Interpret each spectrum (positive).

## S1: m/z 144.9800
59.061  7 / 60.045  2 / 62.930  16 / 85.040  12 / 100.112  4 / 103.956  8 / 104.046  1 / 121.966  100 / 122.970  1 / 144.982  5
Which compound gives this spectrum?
Likely inorganic or metal-containing ion. This scan alone may not settle the call. Estimated probability 0.72. tR 5.5 min.

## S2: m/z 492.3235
57.070  10 C4H9+ / 251.047  44 C12H12O4P+ / 252.050  3 / 307.109  60 C16H20O4P+ / 308.113  4 / 363.172  100 C20H28O4P+ / 364.176  11 / 419.235  39 C24H36O4P+ / 420.238  5 / 475.297  12 C28H44O4P+ / 476.302  2
Annotation?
[M+NH4]+ of C28H43O4P; best candidate, uncertain: bis(2,4-ditert-butylphenyl) hydrogen phosphate, CC(C)(C)c1ccc(OP(=O)(O)Oc2ccc(C(C)(C)C)cc2C(C)(C)C)c(C(C)(C)C)c1. Likely class: Organic phosphoric acids and derivatives. Estimated probability 0.64. tR 5.5 min.
Structure candidates for C28H43O4P [M+NH4]+, most likely first: bis(2,4-ditert-butylphenyl) hydrogen phosphate, CC(C)(C)c1ccc(OP(=O)(O)Oc2ccc(C(C)(C)C)cc2C(C)(C)C)c(C(C)(C)C)c1: 0.64; bis(2,6-ditert-butylphenyl) hydrogen phosphate, CC(C)(C)c1cccc(C(C)(C)C)c1OP(=O)(O)Oc1c(C(C)(C)C)cccc1C(C)(C)C: 0.04; bis(3,5-ditert-butylphenyl) hydrogen phosphate, CC(C)(C)c1cc(OP(=O)(O)Oc2cc(C(C)(C)C)cc(C(C)(C)C)c2)cc(C(C)(C)C)c1: 0.03; other: 0.29

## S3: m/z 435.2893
81.070  20 C6H9+ / 89.060  24 / 93.070  25 C7H9+ / 95.049  30 C6H7O+ / 95.086  18 C7H11+ / 105.070  24 C8H9+ / 109.065  56 C7H9O+ / 109.101  28 C8H13+ / 119.086  20 C9H11+ / 135.081  28 C9H11O+ / 143.085  20 C11H11+ / 165.128  69 C11H17O+ / 183.117  44 C14H15+ / 191.143  100 C13H19O+ / 207.138  27 C13H19O2+ / 219.139  34 C14H19O2+ / 233.153  25 C15H21O2+ / 435.284  26
Identity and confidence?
Ion formula probably C29H39O3+. Estimated probability 0.80. tR 5.5 min.

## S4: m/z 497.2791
81.070  1 C6H9+ / 89.060  1 / 107.085  1 / 109.101  1 C8H13+ / 133.086  1 / 151.112  1 / 163.063  1 / 234.112  1 / 252.124  1 / 385.155  3 C16H25N4O5S+ / 441.217  21 C20H33N4O5S+ / 442.221  2 / 497.279  100 C24H41N4O5S+ (precursor)
Identity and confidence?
[M+H]+ of C24H40N4O5S; best candidate, uncertain: Cc1c(C)c(S(=O)(=O)NC(N)=NCCCC(N)C(=O)OC(C)(C)C)c(C)c2c1OC(C)(C)CC2. This scan alone may not settle the call. Estimated probability 0.52. tR 5.5 min.
Structure candidates for C24H40N4O5S [M+H]+, most likely first: Cc1c(C)c(S(=O)(=O)NC(N)=NCCCC(N)C(=O)OC(C)(C)C)c(C)c2c1OC(C)(C)CC2: 0.52; other: 0.48

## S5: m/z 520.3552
57.070  9 C4H9+ / 81.070  3 / 95.085  1 / 174.128  1 / 251.047  43 C12H12O4P+ / 252.050  5 / 307.109  59 C16H20O4P+ / 308.112  7 / 363.172  100 C20H28O4P+ / 364.176  16 / 419.235  41 C24H36O4P+ / 420.239  8 / 447.346  1 / 475.298  17 C28H44O4P+ / 476.301  3 / 492.406  9 / 493.411  3 / 520.351  4 C30H51NO4P+ (precursor)
What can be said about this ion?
[M+NH4]+ of C30H47O4P; best candidate, uncertain: bis(2,4-ditert-butylphenyl) ethyl phosphate, CCOP(=O)(Oc1ccc(C(C)(C)C)cc1C(C)(C)C)Oc1ccc(C(C)(C)C)cc1C(C)(C)C. Estimated probability 0.67. tR 5.5 min.
Structure candidates for C30H47O4P [M+NH4]+, most likely first: bis(2,4-ditert-butylphenyl) ethyl phosphate, CCOP(=O)(Oc1ccc(C(C)(C)C)cc1C(C)(C)C)Oc1ccc(C(C)(C)C)cc1C(C)(C)C: 0.67; other: 0.33

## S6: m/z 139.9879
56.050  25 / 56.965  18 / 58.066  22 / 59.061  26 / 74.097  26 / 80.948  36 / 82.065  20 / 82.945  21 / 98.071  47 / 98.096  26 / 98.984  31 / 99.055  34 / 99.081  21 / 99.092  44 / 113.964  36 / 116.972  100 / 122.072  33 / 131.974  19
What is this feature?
Likely inorganic or metal-containing ion. This scan alone may not settle the call. Estimated probability 0.78. tR 5.6 min.

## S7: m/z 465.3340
57.070  1 C4H9+ / 73.029  1 / 89.060  1 / 133.086  1 / 173.094  2 C10H14NaO+ / 299.198  15 C18H28NaO2+ / 299.231  1 / 300.202  1 / 341.246  1 / 465.334  100 C29H46NaO3+ (precursor)
Which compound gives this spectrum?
[M+Na]+ of C29H46O3; best candidate, uncertain: C=C(C)C1CCC2(C(=O)O)CCC3C(CCC4C3(C)CCC3C(C)(C)C(O)CCC34C)C12. Estimated probability 0.65. tR 5.5 min.
Structure candidates for C29H46O3 [M+Na]+, most likely first: C=C(C)C1CCC2(C(=O)O)CCC3C(CCC4C3(C)CCC3C(C)(C)C(O)CCC34C)C12: 0.65; other: 0.35

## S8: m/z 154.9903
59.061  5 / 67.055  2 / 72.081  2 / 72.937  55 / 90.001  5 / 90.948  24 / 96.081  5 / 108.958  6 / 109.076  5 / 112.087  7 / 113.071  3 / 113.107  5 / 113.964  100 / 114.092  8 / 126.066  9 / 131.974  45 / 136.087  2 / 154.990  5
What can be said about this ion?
Likely inorganic or metal-containing ion. Estimated probability 0.80. tR 5.5 min.

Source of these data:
Source given for the study: environmental samples
Mass spectrometer: Q Exactive
Preparation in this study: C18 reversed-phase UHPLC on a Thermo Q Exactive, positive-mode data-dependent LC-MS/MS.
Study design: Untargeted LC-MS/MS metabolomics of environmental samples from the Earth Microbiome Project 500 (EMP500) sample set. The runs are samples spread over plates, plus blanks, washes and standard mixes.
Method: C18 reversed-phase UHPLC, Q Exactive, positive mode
Title: EMP 500 Metabolomics
Keywords: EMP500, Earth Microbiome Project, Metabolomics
